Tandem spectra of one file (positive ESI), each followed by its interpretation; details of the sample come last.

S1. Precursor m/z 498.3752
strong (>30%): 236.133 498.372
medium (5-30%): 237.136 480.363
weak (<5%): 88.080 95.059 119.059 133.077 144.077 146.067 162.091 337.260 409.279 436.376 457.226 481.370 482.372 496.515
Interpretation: Tentative composition C35H48NO+. May be an in-source fragment. Some main peaks are unassigned, so the spectrum may be mixed. RT 384 s.

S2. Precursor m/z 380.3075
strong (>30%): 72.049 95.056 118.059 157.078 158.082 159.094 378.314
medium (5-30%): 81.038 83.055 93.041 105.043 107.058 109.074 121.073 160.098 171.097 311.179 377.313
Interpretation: By mass alone: 158.082 C7H12NO3+. No formula scored well. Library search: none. RT 353 s.

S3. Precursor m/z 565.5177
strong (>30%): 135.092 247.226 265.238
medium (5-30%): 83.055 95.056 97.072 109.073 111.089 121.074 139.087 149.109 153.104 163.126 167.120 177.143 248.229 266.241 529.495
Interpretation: Neutral losses: 2 H2O to 529.495. By mass alone: 139.087 C7H11N2O+, 135.092 C8H11N2+. No formula scored well. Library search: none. RT 377 s.

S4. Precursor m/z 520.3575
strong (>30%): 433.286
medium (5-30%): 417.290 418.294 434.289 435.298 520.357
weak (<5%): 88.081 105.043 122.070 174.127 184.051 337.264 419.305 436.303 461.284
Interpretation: Formula candidates: C29H50N3O3S+, score 0.17. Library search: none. RT 348 s.

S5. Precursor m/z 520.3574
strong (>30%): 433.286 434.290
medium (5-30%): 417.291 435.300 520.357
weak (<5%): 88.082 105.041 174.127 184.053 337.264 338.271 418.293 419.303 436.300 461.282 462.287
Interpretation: Formula candidates: C29H50N3O3S+, score 0.15. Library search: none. RT 373 s.

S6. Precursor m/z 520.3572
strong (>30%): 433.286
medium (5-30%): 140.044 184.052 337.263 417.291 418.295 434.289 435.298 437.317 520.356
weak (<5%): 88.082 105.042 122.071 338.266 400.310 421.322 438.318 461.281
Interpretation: Formula candidates: C29H50N3O3S+, score 0.11. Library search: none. RT 344 s.

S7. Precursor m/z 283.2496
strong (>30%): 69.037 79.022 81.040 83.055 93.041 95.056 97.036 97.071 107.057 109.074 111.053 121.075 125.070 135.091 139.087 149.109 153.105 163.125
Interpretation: By mass alone: 139.087 C7H11N2O+. No formula scored well. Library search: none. RT 379 s.

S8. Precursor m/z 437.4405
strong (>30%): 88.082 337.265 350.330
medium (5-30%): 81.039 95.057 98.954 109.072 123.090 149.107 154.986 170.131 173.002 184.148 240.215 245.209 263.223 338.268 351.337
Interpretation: By mass alone: 149.107 C9H13N2+. No formula scored well. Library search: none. RT 387 s.

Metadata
Species: Xerocomus spadiceus
Instrument: impact HD
This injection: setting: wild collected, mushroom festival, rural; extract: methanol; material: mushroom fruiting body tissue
Data set: Mount Pisgah Mushrooms 2019 Samples
